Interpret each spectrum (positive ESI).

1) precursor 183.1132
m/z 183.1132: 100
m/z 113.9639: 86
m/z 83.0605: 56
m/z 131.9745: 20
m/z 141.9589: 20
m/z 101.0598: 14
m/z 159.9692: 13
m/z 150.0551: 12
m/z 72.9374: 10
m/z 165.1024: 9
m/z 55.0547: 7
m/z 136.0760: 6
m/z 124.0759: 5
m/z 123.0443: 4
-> Best ion formula, uncertain: C9H15N2O2+. Another ion of the same compound would help confirm this. Elutes at 0.4 min.

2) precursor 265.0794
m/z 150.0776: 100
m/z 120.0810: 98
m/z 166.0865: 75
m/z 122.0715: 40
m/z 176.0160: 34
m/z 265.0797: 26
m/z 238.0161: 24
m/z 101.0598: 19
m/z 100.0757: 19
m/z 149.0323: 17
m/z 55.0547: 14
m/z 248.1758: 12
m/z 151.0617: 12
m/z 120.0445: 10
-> Composition C10H14N2NaO5+; not identified further. Elutes at 0.5 min.
Peaks:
- 265.0797 C10H14N2NaO5+ precursor
- 166.0865 C9H12NO2+
- 149.0323 C5H6N2NaO2+
- 120.0810 C8H10N+
- 120.0445 C7H6NO+
- 101.0598 C5H9O2+
- 100.0757 C5H10NO+
- 55.0547 C4H7+

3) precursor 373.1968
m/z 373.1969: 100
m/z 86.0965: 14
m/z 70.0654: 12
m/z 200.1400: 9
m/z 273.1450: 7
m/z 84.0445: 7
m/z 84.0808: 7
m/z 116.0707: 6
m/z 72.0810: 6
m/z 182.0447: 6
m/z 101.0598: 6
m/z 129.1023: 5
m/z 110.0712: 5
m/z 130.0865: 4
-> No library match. No formula scored well. Fragments with one fitting formula: 130.0865 C6H12NO2+, 129.1023 C6H13N2O+, 116.0707 C5H10NO2+, 110.0712 C5H8N3+, 101.0598 C5H9O2+, 86.0965 C5H12N+, 84.0808 C5H10N+, 84.0445 C4H6NO+, 72.0810 C4H10N+, 70.0654 C4H8N+. Elutes at 0.5 min.

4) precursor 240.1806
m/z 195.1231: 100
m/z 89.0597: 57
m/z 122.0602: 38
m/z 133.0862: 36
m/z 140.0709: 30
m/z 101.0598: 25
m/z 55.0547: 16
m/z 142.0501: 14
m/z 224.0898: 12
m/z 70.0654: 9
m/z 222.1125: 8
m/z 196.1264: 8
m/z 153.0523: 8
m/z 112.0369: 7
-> C10H26NO5+; most likely C10H22O5 as [M+NH4]+. No structure assigned. Class: Organooxygen compounds. This scan alone may not settle the call. Elutes at 0.6 min.
Peaks:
- 195.1231 C8H19O5+
- 101.0598 C5H9O2+
- 89.0597 C4H9O2+
- 55.0547 C4H7+
Candidates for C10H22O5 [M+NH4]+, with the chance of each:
- 3,6,9,12-Tetraoxatetradecan-1-ol, CCOCCOCCOCCOCCO: 0.39
- not listed: 0.61

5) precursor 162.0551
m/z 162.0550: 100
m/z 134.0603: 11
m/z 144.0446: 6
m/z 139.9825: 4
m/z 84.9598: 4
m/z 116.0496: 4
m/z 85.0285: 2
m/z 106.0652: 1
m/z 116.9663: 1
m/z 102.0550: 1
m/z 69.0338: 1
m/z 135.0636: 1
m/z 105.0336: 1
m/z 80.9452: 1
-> C9H8NO2+; most likely C9H7NO2 as [M+H]+. No structure assigned. Elutes at 0.5 min.
Peaks:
- 162.0550 C9H8NO2+ precursor
- 144.0446 C9H6NO+
- 134.0603 C8H8NO+
- 116.0496 C8H6N+
- 106.0652 C7H8N+
- 105.0336 C7H5O+
- 85.0285 C4H5O2+
- 69.0338 C4H5O+
Candidates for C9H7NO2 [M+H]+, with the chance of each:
- 2,4-Quinolinediol, Oc1cc(O)c2ccccc2n1: 0.13
- 2,3-dihydroisoquinoline-1,4-dione, O=C1CNC(=O)c2ccccc21: 0.04
- quinoline-2,6-diol, Oc1ccc2nc(O)ccc2c1: 0.03
- 1,2-dihydroisoquinoline-3,4-dione, O=C1NCc2ccccc2C1=O: 0.03
- not listed: 0.77

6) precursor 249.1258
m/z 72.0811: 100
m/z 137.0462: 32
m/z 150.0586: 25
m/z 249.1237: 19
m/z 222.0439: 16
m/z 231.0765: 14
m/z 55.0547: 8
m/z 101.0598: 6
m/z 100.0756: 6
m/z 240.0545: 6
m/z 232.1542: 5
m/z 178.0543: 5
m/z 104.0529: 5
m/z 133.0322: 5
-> C10H21N2O3S+; most likely C10H20N2O3S as [M+H]+. No structure assigned. Elutes at 0.6 min.
Peaks:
- 178.0543 C6H12NO3S+
- 150.0586 C5H12NO2S+
- 133.0322 C5H9O2S+
- 104.0529 C4H10NS+
- 101.0598 C5H9O2+
- 100.0756 C5H10NO+
- 72.0811 C4H10N+
- 55.0547 C4H7+
Candidates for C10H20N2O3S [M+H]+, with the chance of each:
- CSCCC(NC(=O)C(N)C(C)C)C(=O)O: 0.20
- not listed: 0.80

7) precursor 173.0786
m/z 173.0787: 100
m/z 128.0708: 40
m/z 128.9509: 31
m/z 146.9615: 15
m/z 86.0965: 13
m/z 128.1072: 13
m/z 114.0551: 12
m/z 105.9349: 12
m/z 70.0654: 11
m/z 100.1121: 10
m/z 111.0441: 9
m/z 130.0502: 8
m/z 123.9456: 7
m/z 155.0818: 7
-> Likely inorganic or metal-containing ion. This scan alone may not settle the call. Elutes at 0.4 min.

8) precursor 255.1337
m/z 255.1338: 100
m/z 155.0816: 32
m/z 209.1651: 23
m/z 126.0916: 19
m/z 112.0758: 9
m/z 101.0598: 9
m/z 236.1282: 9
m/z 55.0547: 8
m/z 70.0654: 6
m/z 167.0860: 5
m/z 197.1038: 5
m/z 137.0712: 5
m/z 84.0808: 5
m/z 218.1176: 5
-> C12H19N2O4+; most likely C12H18N2O4 as [M+H]+. No structure assigned. Elutes at 0.5 min.
Peaks:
- 255.1338 C12H19N2O4+ precursor
- 155.0816 C7H11N2O2+
- 137.0712 C7H9N2O+
- 126.0916 C7H12NO+
- 112.0758 C6H10NO+
- 101.0598 C5H9O2+
- 84.0808 C5H10N+
- 70.0654 C4H8N+
- 55.0547 C4H7+

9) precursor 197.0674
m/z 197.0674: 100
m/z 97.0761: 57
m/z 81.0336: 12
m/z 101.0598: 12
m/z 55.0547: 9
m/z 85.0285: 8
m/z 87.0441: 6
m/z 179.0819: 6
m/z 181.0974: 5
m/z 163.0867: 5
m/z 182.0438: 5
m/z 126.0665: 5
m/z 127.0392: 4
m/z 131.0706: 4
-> C7H9N4O3+; most likely C7H8N4O3 as [M+H]+. No structure assigned. Elutes at 0.5 min.
Peaks:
- 197.0674 C7H9N4O3+ precursor
- 126.0665 C5H8N3O+
- 101.0598 C5H9O2+
- 97.0761 C5H9N2+
- 87.0441 C4H7O2+
- 85.0285 C4H5O2+
- 81.0336 C5H5O+
- 55.0547 C4H7+

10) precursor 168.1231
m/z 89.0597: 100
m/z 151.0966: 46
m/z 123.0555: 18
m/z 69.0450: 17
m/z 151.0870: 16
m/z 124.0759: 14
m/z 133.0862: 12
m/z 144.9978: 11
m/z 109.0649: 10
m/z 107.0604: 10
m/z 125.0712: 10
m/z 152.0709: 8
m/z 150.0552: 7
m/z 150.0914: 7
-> Tentatively Triethylene glycol, OCCOCCOCCO (C6H14O4, [M+NH4]+). Elutes at 0.4 min.
Peaks:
- 151.0966 C6H15O4+
- 133.0862 C6H13O3+
- 89.0597 C4H9O2+
Candidates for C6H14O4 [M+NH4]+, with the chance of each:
- Triethylene glycol, OCCOCCOCCO: 0.69
- not listed: 0.31

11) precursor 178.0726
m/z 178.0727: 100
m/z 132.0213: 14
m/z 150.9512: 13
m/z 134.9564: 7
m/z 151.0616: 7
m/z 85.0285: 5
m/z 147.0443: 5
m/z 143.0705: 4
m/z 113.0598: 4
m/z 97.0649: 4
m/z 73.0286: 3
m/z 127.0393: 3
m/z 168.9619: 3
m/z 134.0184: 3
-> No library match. No formula scored well. Neutral losses: HCN to 151.0616. Fragments with one fitting formula: 151.0616 C6H7N4O+, 113.0598 C6H9O2+, 97.0649 C6H9O+, 85.0285 C4H5O2+, 73.0286 C3H5O2+. Elutes at 0.5 min.

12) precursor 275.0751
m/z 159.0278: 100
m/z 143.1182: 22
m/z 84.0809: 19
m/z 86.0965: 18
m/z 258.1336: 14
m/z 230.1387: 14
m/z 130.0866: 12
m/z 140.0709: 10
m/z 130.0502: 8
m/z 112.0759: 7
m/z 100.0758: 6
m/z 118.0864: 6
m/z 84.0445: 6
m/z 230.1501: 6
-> Likely Deoxyinosine, O=c1[nH]cnc2c1ncn2C1CC(O)C(CO)O1 (C10H12N4O4, [M+Na]+). Class: Purine nucleosides. Elutes at 0.4 min.
Peaks:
- 159.0278 C5H4N4NaO+
- 140.0709 C7H10NO2+
- 130.0502 C5H8NO3+
- 112.0759 C6H10NO+
- 100.0758 C5H10NO+
- 84.0809 C5H10N+
- 84.0445 C4H6NO+
Candidates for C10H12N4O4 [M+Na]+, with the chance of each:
- Deoxyinosine, O=c1[nH]cnc2c1ncn2C1CC(O)C(CO)O1: 0.71
- not listed: 0.29

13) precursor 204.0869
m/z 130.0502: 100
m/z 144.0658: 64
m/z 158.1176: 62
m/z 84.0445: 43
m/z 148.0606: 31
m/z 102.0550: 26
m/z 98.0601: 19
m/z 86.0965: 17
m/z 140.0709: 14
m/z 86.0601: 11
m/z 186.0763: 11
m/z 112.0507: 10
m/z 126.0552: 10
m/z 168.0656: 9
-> [M+H]+ of C8H13NO5; a weak lead is 2-(propanoylamino)pentanedioic acid, CCC(=O)NC(CCC(=O)O)C(=O)O or something close to it. Elutes at 0.5 min.
Peaks:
- 186.0763 C8H12NO4+
- 168.0656 C8H10NO3+
- 148.0606 C5H10NO4+
- 144.0658 C6H10NO3+
- 140.0709 C7H10NO2+
- 130.0502 C5H8NO3+
- 126.0552 C6H8NO2+
- 102.0550 C4H8NO2+
- 98.0601 C5H8NO+
- 86.0965 C5H12N+
- 86.0601 C4H8NO+
- 84.0445 C4H6NO+
Candidates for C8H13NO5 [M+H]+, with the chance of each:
- 2-(propanoylamino)pentanedioic acid, CCC(=O)NC(CCC(=O)O)C(=O)O: 0.42
- not listed: 0.58

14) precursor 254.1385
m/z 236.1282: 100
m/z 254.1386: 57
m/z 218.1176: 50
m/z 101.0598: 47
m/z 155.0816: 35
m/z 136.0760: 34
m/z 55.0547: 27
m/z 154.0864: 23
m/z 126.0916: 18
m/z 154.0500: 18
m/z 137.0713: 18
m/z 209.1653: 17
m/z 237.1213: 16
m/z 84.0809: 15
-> Best ion formula, uncertain: C13H20NO4+. This scan alone may not settle the call. Elutes at 0.5 min.
Peaks:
- 254.1386 C13H20NO4+ precursor
- 236.1282 C13H18NO3+
- 218.1176 C13H16NO2+
- 154.0864 C8H12NO2+
- 154.0500 C7H8NO3+
- 136.0760 C8H10NO+
- 126.0916 C7H12NO+
- 101.0598 C5H9O2+
- 84.0809 C5H10N+
- 55.0547 C4H7+

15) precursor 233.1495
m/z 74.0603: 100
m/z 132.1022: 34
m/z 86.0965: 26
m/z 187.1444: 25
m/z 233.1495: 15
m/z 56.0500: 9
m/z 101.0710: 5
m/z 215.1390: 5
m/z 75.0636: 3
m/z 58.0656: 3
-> C10H21N2O4+; most likely C10H20N2O4 as [M+H]+. No structure assigned. Elutes at 0.5 min.
Peaks:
- 233.1495 C10H21N2O4+ precursor
- 215.1390 C10H19N2O3+
- 187.1444 C9H19N2O2+
- 132.1022 C6H14NO2+
- 101.0710 C4H9N2O+
- 86.0965 C5H12N+
- 74.0603 C3H8NO+
- 56.0500 C3H6N+
Candidates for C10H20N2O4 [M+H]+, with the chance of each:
- Threonylleucine, CC(C)CC(NC(=O)C(N)C(C)O)C(=O)O: 0.30
- Thr-Ile, CCC(C)C(NC(=O)C(N)C(C)O)C(=O)O: 0.10
- not listed: 0.60

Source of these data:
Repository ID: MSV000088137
